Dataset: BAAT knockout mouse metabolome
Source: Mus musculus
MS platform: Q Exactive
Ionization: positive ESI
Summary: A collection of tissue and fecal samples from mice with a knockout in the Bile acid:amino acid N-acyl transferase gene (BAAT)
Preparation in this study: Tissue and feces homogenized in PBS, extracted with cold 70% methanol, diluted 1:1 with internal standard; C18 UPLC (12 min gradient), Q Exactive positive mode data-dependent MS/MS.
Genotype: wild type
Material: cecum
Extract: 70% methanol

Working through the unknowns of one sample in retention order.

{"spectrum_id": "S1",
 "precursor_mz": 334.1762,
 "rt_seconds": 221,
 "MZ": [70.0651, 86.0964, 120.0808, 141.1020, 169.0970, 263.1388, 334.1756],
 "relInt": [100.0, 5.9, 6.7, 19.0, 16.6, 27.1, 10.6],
 "label": ["C4H8N+", "C5H12N+", "C8H10N+", "C7H13N2O+", "C8H13N2O2+", "C14H19N2O3+", "precursor"]}
Call: Likely Ala-Pro-Phe, CC(N)C(=O)N1CCCC1C(=O)NC(Cc1ccccc1)C(=O)O or a close isomer (C17H23N3O4, [M+H]+). Likely class: Polypeptides. Confidence 0.75.
Candidates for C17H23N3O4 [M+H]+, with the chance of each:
Ala-Pro-Phe, CC(N)C(=O)N1CCCC1C(=O)NC(Cc1ccccc1)C(=O)O: 0.75
other: 0.25

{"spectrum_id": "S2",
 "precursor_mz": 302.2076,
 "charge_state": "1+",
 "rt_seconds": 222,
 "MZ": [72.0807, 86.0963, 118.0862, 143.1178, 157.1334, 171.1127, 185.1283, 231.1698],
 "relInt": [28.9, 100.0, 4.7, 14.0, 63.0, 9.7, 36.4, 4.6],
 "label": ["C4H10N+", "C5H12N+", "C5H12NO2+", "C7H15N2O+", "C8H17N2O+", "C8H15N2O2+", "C9H17N2O2+", "C11H23N2O3+"]}
Call: [M+H]+ of C14H27N3O4; a weak lead is Ala-Ile-Val, CCC(C)C(NC(=O)C(C)N)C(=O)NC(C(=O)O)C(C)C or something close to it. Confidence 0.58.
Candidates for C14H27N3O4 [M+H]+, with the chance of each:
Ala-Ile-Val, CCC(C)C(NC(=O)C(C)N)C(=O)NC(C(=O)O)C(C)C: 0.58
Ala-Leu-Val, CC(C)CC(NC(=O)C(C)N)C(=O)NC(C(=O)O)C(C)C: 0.06
other: 0.36

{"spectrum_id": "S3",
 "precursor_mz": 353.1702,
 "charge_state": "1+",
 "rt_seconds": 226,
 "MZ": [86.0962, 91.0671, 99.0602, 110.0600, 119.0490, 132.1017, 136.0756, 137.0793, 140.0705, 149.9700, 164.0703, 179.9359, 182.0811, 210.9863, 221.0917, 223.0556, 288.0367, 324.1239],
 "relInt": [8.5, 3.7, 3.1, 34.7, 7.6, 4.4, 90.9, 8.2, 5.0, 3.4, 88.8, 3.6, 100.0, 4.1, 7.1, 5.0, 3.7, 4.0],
 "label": ["C5H12N+", "", "", "C6H8NO+", "C8H7O+", "C6H14NO2+", "C8H10NO+", "", "C7H10NO2+", "", "C9H10NO2+", "", "C9H12NO3+", "", "C11H13N2O3+", "", "", ""]}
Call: Tentative composition C17H25N2O6+. This ion alone may not settle the call. Confidence 0.59.

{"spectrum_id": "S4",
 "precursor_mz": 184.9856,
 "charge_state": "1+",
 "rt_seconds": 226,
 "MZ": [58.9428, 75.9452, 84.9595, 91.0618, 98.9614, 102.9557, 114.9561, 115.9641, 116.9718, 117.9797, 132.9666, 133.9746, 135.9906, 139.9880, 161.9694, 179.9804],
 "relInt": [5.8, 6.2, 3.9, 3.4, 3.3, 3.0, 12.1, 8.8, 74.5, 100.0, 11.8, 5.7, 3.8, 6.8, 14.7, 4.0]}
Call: Reads as inorganic or metal-containing ion. Confidence 0.80.

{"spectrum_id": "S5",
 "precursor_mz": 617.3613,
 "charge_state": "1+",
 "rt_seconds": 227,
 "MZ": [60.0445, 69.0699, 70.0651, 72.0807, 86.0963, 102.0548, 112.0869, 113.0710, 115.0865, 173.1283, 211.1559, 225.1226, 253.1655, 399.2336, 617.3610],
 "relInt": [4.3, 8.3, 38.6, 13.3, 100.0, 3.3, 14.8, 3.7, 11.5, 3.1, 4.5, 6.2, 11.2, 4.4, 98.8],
 "label": ["C2H6NO+", "C5H9+", "C4H8N+", "C4H10N+", "C5H12N+", "", "C5H10N3+", "", "C5H11N2O+", "", "C10H19N4O+", "C11H17N2O3+", "C12H21N4O2+", "", "precursor"]}
Call: Likely formula C26H48N8O9 ([M+H]+, ion C26H49N8O9+). Likely class: Carboxylic acids and derivatives. Confidence 0.77.

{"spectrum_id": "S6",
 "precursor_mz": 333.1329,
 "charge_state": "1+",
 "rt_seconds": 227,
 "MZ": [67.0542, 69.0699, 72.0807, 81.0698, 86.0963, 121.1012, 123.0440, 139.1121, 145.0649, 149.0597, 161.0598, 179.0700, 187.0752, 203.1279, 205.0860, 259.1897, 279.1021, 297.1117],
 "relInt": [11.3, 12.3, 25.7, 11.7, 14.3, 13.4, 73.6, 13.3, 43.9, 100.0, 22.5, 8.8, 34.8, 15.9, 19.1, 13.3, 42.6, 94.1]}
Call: Neutral losses: 2 H2O to 297.1117, 3 H2O to 279.1021, C6H10O4 to 187.0752. Small ions: 139.1121 C9H15O+, 123.0440 C7H7O2+, 121.1012 C9H13+, 86.0963 C5H12N+, 81.0698 C6H9+, 72.0807 C4H10N+, 69.0699 C5H9+, 67.0542 C5H7+.

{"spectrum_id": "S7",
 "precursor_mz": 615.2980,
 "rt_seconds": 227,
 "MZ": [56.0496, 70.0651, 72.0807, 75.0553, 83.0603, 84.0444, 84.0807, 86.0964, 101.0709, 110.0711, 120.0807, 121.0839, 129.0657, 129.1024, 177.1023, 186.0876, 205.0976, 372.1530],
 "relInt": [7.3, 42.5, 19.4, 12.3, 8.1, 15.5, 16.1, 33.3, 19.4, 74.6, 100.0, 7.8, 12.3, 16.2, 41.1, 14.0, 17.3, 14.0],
 "label": ["C3H6N+", "C4H8N+", "C4H10N+", "C2H7N2O+", "C4H7N2+", "C4H6NO+", "C5H10N+", "C5H12N+", "C4H9N2O+", "C5H8N3+", "C8H10N+", "", "C5H9N2O2+", "C6H13N2O+", "C10H13N2O+", "C7H12N3O3+", "C11H13N2O2+", "C16H24N2O8+•"]}
Call: Tentative composition C26H43N6O11+. This ion alone may not settle the call. Confidence 0.59.

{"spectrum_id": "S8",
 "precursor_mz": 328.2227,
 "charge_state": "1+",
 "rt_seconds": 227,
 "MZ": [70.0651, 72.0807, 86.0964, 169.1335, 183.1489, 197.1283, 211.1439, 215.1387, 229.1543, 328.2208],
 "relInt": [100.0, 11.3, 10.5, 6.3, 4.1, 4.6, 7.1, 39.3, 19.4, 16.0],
 "label": ["C4H8N+", "C4H10N+", "C5H12N+", "C9H17N2O+", "C10H19N2O+", "C10H17N2O2+", "C11H19N2O2+", "C10H19N2O3+", "C11H21N2O3+", "precursor"]}
Call: [M+H]+ of C16H29N3O4; a weak lead is CCC(C)C(NC(=O)C1CCCN1C(=O)C(N)C(C)C)C(=O)O or something close to it. Confidence 0.52.
Candidates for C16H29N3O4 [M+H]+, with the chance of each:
Ile-Pro-Val, CCC(C)C(N)C(=O)N1CCCC1C(=O)NC(C(=O)O)C(C)C: 0.28
Leu-Pro-Val, CC(C)CC(N)C(=O)N1CCCC1C(=O)NC(C(=O)O)C(C)C: 0.10
CCC(C)C(NC(=O)C1CCCN1C(=O)C(N)C(C)C)C(=O)O: 0.03
other: 0.59

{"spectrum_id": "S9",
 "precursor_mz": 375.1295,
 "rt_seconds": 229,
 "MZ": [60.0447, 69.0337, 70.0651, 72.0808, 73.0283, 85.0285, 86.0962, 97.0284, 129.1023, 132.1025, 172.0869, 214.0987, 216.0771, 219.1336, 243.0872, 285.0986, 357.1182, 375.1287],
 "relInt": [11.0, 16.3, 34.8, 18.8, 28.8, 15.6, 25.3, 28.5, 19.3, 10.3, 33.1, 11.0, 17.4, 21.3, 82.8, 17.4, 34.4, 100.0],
 "label": ["C2H6NO+", "C4H5O+", "C4H8N+", "C4H10N+", "C3H5O2+", "C4H5O2+", "C5H12N+", "C5H5O2+", "C6H13N2O+", "", "C10H10N3+", "C14H14O2+•", "C11H10N3O2+", "", "C12H11N4O2+", "C14H13N4O3+", "C17H17N4O5+", "precursor"]}
Call: Likely formula C17H18N4O6 ([M+H]+, ion C17H19N4O6+). Likely class: Pteridines and derivatives. Confidence 0.94.
Candidates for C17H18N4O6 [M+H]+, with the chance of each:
Vitamin B2 aldehyde, Cc1cc2nc3c(=O)[nH]c(=O)nc-3n(CC(O)C(O)C(O)C=O)c2cc1C: 0.30
Cc1cc2nc3c(=O)[nH]c(=O)nc-3n(CC3OC(O)C(O)C3O)c2cc1C: 0.14
other: 0.56

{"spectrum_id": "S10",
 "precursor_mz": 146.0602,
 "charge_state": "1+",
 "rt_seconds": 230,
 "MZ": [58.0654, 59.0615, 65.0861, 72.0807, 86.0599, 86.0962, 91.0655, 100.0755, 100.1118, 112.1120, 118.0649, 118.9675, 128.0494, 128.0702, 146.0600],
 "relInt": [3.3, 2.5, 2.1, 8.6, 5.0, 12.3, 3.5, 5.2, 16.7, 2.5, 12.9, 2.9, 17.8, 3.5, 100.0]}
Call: The ion is C9H8NO+.

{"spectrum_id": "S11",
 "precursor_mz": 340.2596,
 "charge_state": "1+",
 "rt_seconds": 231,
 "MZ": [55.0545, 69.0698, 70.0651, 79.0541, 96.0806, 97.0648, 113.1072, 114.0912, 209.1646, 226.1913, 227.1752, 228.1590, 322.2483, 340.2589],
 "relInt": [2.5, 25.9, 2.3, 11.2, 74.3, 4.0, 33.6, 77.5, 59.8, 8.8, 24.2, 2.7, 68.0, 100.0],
 "label": ["", "C5H9+", "", "C6H7+", "C6H10N+", "C6H9O+", "C6H13N2+", "C6H12NO+", "C12H21N2O+", "C12H24N3O+", "C12H23N2O2+", "", "C18H32N3O2+", "precursor"]}
Call: [M+H]+ of C18H33N3O3, probably O=C1CCCCCNC(=O)CCCCCNC(=O)CCCCCN1. Likely class: Lactams. Confidence 0.75.
Candidates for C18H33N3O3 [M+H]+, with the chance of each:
O=C1CCCCCNC(=O)CCCCCNC(=O)CCCCCN1: 0.75
other: 0.25

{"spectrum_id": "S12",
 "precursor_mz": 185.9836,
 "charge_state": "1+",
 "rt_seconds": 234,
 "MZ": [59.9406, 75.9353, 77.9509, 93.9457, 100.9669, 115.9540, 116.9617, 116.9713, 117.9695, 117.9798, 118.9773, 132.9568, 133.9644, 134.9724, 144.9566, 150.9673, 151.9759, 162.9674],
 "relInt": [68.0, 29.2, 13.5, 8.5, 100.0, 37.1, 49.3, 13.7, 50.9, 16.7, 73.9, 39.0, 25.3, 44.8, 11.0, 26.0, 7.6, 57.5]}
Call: Reads as inorganic or metal-containing ion. Confidence 0.80.

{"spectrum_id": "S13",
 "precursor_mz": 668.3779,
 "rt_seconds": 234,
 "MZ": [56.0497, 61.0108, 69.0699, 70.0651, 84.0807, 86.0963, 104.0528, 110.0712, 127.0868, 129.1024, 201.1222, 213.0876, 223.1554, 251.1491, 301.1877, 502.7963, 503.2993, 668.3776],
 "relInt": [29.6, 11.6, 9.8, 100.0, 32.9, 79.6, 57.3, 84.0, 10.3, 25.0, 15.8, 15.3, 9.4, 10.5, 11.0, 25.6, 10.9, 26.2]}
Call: Small ions: 129.1024 C6H13N2O+, 127.0868 C6H11N2O+, 110.0712 C5H8N3+, 86.0963 C5H12N+, 84.0807 C5H10N+, 70.0651 C4H8N+, 69.0699 C5H9+, 56.0497 C3H6N+.

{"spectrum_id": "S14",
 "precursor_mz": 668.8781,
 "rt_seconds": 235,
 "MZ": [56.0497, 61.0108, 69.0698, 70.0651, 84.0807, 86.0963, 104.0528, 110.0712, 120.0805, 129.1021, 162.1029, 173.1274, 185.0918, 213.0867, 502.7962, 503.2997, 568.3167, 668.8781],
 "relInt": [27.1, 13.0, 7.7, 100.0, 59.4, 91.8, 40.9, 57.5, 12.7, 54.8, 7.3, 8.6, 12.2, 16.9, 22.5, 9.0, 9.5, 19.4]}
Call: Small ions: 129.1021 C6H13N2O+, 120.0805 C8H10N+, 110.0712 C5H8N3+, 86.0963 C5H12N+, 84.0807 C5H10N+, 70.0651 C4H8N+, 69.0698 C5H9+, 56.0497 C3H6N+.

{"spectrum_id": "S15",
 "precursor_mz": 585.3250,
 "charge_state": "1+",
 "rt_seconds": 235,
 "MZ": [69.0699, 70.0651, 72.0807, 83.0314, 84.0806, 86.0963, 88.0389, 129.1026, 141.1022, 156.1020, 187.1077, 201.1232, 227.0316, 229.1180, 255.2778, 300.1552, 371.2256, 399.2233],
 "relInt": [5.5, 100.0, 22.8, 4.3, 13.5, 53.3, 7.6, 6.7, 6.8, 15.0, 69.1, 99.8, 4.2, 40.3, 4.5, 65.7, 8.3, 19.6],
 "label": ["C5H9+", "C4H8N+", "C4H10N+", "", "C5H10N+", "C5H12N+", "C3H6NO2+", "C6H13N2O+", "C7H13N2O+", "C8H14NO2+", "C8H15N2O3+", "C9H17N2O3+", "", "C10H17N2O4+", "", "C13H22N3O5+", "", "C18H31N4O6+"]}
Call: Tentative composition C26H45N6O9+. Likely class: Polypeptides. Confidence 0.75.
Candidates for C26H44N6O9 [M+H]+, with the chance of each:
CCC(C)C(NC(=O)C(N)CC(=O)O)C(=O)NC(C)C(=O)NC(C(=O)N1CCCC1C(=O)NC(C)C(=O)O)C(C)C (in silico): 0.11
other: 0.89

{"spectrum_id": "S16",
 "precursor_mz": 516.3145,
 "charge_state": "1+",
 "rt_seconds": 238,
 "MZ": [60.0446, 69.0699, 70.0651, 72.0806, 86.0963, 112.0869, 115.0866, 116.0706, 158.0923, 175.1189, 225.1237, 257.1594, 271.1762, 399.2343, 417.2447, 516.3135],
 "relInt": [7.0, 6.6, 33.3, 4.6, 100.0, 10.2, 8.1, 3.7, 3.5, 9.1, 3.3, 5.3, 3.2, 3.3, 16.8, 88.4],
 "label": ["C2H6NO+", "C5H9+", "C4H8N+", "C4H10N+", "C5H12N+", "C5H10N3+", "C5H11N2O+", "", "", "C6H15N4O2+", "", "", "", "", "C17H33N6O6+", "precursor"]}
Call: Likely formula C22H41N7O7 ([M+H]+, ion C22H42N7O7+). Confidence 0.85.

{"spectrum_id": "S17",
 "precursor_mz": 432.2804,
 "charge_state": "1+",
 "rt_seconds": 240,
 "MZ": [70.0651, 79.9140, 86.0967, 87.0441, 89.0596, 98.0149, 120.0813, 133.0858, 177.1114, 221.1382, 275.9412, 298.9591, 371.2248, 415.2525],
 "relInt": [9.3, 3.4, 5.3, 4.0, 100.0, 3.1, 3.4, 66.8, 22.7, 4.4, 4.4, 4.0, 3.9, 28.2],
 "label": ["", "", "", "C4H7O2+", "C4H9O2+ (piece *CCOCCO)", "", "", "C6H13O3+ (piece *CCOCCOCCO)", "C8H17O4+ (piece *CCOCCOCCOCCO)", "C10H21O5+ (piece *CCOCCOCCOCCOCCO)", "", "", "", "C18H39O10+"]}
Call: [M+NH4]+ of C18H38O10, probably Nonaethylene glycol, OCCOCCOCCOCCOCCOCCOCCOCCOCCO. Likely class: Organooxygen compounds. Confidence 0.87.
Candidates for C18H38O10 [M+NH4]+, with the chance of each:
Nonaethylene glycol, OCCOCCOCCOCCOCCOCCOCCOCCOCCO: 0.87
other: 0.13

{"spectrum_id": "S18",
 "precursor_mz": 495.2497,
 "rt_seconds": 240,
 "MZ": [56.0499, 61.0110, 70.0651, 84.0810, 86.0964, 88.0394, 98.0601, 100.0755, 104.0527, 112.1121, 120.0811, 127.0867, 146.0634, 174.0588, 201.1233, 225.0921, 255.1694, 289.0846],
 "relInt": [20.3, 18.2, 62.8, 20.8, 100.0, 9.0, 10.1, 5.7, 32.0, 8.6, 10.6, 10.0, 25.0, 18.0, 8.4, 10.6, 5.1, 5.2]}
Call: Tentative formulas, best first: C23H40N2NaO6S+ (97% of fragment height). Small ions: 127.0867 C6H11N2O+, 120.0811 C8H10N+, 112.1121 C7H14N+, 100.0755 C5H10NO+, 98.0601 C5H8NO+, 88.0394 C3H6NO2+, 86.0964 C5H12N+, 84.0810 C5H10N+, 70.0651 C4H8N+, 56.0499 C3H6N+.

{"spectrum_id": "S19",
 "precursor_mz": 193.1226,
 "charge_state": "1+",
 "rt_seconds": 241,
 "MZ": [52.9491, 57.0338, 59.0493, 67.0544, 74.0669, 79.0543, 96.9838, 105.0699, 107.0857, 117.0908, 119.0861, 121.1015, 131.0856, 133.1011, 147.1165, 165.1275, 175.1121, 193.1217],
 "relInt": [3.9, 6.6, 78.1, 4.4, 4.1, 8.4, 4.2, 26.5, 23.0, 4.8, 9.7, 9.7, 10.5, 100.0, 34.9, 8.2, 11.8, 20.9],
 "label": ["", "C3H5O+", "C3H7O+", "C5H7+", "", "C6H7+", "", "C8H9+", "C8H11+", "C6H13O2+", "C9H11+", "C9H13+", "C10H11+", "C10H13+", "C11H15+", "C11H17O+", "C12H15O+", "precursor"]}
Call: [M+H-H2O]+ of C12H18O3, probably Jasmonic acid, CCC=CCC1C(=O)CCC1CC(=O)O. Confidence 0.75.
Candidates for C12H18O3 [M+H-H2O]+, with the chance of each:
Jasmonic acid, CCC=CCC1C(=O)CCC1CC(=O)O: 0.75
other: 0.25

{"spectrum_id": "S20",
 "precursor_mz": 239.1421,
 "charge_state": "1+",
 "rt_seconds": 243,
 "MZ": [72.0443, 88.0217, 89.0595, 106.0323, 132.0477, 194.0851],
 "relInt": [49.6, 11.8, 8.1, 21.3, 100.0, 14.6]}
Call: Neutral losses: C2H7N to 194.0851. Small ions: 89.0595 C4H9O2+.

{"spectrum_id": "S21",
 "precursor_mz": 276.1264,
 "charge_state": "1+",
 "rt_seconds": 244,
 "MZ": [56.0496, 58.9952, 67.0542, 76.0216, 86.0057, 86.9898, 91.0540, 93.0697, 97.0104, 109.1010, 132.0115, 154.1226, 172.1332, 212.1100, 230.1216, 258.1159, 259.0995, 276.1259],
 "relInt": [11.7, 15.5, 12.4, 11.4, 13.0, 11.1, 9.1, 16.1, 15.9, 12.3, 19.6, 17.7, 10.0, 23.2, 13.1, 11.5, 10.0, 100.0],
 "label": ["C3H6N+", "C2H3S+", "C5H7+", "C2H6NS+", "C3H4NS+", "C3H3OS+", "C7H7+", "C7H9+", "C5H5S+", "C8H13+", "C4H6NO2S+", "C9H16NO+", "C9H18NO2+", "C11H18NOS+", "C11H20NO2S+", "C12H20NO3S+", "C12H19O4S+", "precursor"]}
Call: [M+H]+ of C12H21NO4S; best candidate, uncertain: 2-(7-carboxyheptyl)-1,3-thiazolidine-4-carboxylic acid, O=C(O)CCCCCCCC1NC(C(=O)O)CS1. Likely class: Carboxylic acids and derivatives. Confidence 0.68.
Candidates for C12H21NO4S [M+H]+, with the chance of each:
2-(7-carboxyheptyl)-1,3-thiazolidine-4-carboxylic acid, O=C(O)CCCCCCCC1NC(C(=O)O)CS1: 0.68
other: 0.32

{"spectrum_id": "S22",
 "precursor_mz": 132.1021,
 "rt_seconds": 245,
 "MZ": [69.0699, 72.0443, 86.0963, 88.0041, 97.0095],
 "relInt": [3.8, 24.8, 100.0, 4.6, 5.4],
 "label": ["", "C3H6NO+", "C5H12N+", "", ""]}
Call: [M+H]+ of C6H13NO2; a weak lead is Leucine, CC(C)CC(N)C(=O)O or something close to it. Likely class: Carboxylic acids and derivatives. Confidence 0.68.
Candidates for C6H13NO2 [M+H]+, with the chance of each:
Leucine, CC(C)CC(N)C(=O)O: 0.68
Isoleucine, CCC(C)C(N)C(=O)O: 0.04
other: 0.28

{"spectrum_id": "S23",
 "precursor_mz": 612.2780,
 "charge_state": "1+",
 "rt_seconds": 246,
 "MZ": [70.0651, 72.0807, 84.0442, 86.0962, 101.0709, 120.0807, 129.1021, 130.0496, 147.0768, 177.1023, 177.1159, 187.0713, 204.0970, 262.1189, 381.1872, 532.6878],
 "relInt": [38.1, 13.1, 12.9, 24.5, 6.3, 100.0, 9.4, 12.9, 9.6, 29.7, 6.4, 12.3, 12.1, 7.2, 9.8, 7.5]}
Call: Small ions: 147.0768 C5H11N2O3+, 130.0496 C5H8NO3+, 129.1021 C6H13N2O+, 120.0807 C8H10N+, 101.0709 C4H9N2O+, 86.0962 C5H12N+, 84.0442 C4H6NO+, 72.0807 C4H10N+, 70.0651 C4H8N+.

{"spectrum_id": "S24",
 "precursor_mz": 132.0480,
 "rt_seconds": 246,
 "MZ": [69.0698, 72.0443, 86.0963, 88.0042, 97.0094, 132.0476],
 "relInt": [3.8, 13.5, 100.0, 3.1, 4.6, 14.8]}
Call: Small ions: 72.0443 C3H6NO+.

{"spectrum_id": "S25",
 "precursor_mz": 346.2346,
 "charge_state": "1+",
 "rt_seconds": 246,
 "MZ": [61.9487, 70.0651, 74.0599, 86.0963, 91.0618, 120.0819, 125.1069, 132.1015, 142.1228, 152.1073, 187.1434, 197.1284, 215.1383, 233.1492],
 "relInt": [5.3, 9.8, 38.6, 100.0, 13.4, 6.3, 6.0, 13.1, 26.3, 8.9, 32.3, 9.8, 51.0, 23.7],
 "label": ["", "C4H8N+", "C3H8NO+", "C5H12N+", "", "", "C7H13N2+", "C6H14NO2+", "C8H16NO+", "C9H14NO+", "C9H19N2O2+", "C10H17N2O2+", "C10H19N2O3+", "C10H21N2O4+"]}
Call: [M+H]+ of C16H31N3O5; a weak lead is Thr-Leu-Ile, CCC(C)C(NC(=O)C(CC(C)C)NC(=O)C(N)C(C)O)C(=O)O or something close to it. Likely class: Polypeptides. Confidence 0.52.
Candidates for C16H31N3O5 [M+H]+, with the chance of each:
Thr-Ile-Ile, CCC(C)C(NC(=O)C(NC(=O)C(N)C(C)O)C(C)CC)C(=O)O: 0.13
Thr-Ile-Leu, CCC(C)C(NC(=O)C(N)C(C)O)C(=O)NC(CC(C)C)C(=O)O: 0.07
Thr-Leu-Ile, CCC(C)C(NC(=O)C(CC(C)C)NC(=O)C(N)C(C)O)C(=O)O: 0.05
other: 0.75
